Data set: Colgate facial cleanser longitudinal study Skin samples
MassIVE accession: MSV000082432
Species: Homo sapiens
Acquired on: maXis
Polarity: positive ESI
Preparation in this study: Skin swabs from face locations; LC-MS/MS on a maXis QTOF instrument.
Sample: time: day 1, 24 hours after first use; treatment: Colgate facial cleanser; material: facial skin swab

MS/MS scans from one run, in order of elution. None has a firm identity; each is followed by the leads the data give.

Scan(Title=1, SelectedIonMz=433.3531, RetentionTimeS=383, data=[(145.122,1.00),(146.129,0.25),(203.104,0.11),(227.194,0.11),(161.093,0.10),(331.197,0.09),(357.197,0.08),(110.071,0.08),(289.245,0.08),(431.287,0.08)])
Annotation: Tentative composition C24H49O6+. This scan alone may not settle the call.
Assigned peaks: 145.122 C8H17O2+

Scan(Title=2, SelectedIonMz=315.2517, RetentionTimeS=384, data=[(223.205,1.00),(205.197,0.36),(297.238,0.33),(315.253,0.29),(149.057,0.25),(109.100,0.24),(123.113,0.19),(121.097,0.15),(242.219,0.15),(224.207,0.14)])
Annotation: The ion is C18H35O4+. This scan alone may not settle the call.

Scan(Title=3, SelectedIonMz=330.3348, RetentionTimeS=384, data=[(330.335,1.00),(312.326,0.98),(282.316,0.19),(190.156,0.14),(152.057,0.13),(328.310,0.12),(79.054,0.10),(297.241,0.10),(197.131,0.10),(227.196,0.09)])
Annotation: Tentative composition C20H44NO2+.
Assigned peaks: 330.335 C20H44NO2+ (precursor) | 312.326 C20H42NO+ (loss of H2O) | 282.316 C19H40N+ (loss of CH4O2) | 79.054 C6H7+

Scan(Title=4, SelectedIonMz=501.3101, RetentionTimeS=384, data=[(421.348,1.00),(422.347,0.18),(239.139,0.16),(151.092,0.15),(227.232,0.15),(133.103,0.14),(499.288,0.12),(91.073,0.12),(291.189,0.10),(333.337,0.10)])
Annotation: The ion is C23H49O9S+. This scan alone may not settle the call.

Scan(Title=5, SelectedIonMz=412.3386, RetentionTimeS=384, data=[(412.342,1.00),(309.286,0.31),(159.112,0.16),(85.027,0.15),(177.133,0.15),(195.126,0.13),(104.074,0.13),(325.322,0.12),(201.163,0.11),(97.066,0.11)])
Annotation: Tentative composition C24H46NO4+. This scan alone may not settle the call.

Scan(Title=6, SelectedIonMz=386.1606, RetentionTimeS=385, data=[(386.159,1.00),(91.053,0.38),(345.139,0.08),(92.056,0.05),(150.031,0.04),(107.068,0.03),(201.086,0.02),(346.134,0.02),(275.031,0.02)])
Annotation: C22H20N5O2+; most likely C22H19N5O2 as [M+H]+. No structure assigned. This scan alone may not settle the call.
Assigned peaks: 386.159 C22H20N5O2+ (precursor) | 150.031 C6H4N3O2+ | 91.053 C7H7+
Possible structures for C22H19N5O2 [M+H]+ (probability): N#CCCN(Cc1ccccc1)c1ccc(N=Nc2ccc([N+](=O)[O-])cc2)cc1 0.33 | N#CCCN(Cc1ccccc1)c1cccc(N=Nc2ccc([N+](=O)[O-])cc2)c1 0.04 | Cc1c(C=NNc2ccc([N+](=O)[O-])cn2)c2ccccc2n1Cc1ccccc1 0.03 | something else 0.60

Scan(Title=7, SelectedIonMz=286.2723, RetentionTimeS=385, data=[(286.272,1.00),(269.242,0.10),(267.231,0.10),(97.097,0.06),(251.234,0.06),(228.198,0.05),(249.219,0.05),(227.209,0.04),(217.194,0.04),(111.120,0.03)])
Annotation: Tentative composition C17H36NO2+.

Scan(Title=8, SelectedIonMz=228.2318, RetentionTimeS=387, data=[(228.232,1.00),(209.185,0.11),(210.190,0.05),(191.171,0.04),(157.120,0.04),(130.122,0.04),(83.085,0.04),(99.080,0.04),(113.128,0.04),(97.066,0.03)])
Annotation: Tentative composition C14H30NO+.
